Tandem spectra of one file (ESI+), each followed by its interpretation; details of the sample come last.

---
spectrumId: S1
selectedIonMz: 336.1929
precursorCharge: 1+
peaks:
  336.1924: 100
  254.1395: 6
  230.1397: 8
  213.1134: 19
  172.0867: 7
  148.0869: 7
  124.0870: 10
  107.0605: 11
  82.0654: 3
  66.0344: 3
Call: Ion C18H22N7+, likely [M+H]+ of C18H21N7; structure open. Elutes at 12.1 min.
Fragment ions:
- 66.0344 C4H4N+
- 82.0654 C5H8N+
- 107.0605 C6H7N2+
- 124.0870 C6H10N3+
- 148.0869 C8H10N3+ (C10H12N4 lost)
- 172.0867 C10H10N3+ (C8H12N4 lost)
- 213.1134 C12H13N4+ (C6H9N3 lost)
- 230.1397 C12H16N5+ (C6H6N2 lost)
- 254.1395 C14H16N5+ (C4H6N2 lost)
- 336.1924 C18H22N7+ (precursor)

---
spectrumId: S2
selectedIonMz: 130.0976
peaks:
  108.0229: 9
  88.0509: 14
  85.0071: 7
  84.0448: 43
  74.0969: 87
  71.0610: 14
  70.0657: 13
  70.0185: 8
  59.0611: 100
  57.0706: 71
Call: Ion C5H12N3O+, likely [M+H]+ of C5H11N3O; structure open. Elutes at 12.1 min.
Fragment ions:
- 57.0706 C4H9+ (CH3N3O lost)
- 59.0611 C2H7N2+ (C3H5NO lost)
- 70.0657 C4H8N+ (CH4N2O lost)
- 71.0610 C3H7N2+ (C2H5NO lost)
- 74.0969 C4H12N+ (CN2O lost)
- 84.0448 C4H6NO+ (CH6N2 lost)

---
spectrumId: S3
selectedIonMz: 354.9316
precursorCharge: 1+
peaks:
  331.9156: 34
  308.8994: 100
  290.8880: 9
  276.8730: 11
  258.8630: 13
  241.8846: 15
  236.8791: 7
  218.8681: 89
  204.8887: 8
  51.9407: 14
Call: Likely inorganic or metal-containing ion. Elutes at 12.1 min.

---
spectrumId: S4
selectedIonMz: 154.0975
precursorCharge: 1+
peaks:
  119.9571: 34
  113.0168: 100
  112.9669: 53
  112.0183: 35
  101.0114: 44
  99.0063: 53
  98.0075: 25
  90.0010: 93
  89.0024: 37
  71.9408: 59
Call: Ion C7H12N3O+, likely [M+H]+ of C7H11N3O; structure open. Some main peaks are unassigned, so the spectrum may be mixed. Elutes at 12.1 min.

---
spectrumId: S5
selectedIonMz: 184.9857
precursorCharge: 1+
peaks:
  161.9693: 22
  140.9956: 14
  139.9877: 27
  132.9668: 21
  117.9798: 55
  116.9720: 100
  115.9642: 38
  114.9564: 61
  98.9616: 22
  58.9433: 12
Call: Likely inorganic or metal-containing ion. Elutes at 12.1 min.

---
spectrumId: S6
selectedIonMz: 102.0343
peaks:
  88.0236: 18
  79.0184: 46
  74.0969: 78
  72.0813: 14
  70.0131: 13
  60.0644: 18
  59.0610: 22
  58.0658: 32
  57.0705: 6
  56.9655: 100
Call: No formula scored well. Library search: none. Elutes at 12.1 min.

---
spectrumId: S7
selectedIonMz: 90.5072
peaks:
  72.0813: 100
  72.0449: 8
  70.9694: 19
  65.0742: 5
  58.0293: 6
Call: No formula scored well. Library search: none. Elutes at 12.1 min.

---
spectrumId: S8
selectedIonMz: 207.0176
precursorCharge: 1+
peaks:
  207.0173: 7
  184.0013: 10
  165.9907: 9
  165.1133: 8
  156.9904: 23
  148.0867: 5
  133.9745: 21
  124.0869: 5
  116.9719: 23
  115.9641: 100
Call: Likely inorganic or metal-containing ion. Elutes at 12.1 min.

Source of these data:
Instrument: Q Exactive Plus
Study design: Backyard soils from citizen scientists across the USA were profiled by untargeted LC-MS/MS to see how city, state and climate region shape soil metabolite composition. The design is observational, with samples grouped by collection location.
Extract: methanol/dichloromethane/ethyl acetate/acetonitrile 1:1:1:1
Material: backyard soil
Setting: city: Midwest City
Method: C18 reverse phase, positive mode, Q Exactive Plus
State: OK
Study: Universtiy of Oklahoma USA soils 2019
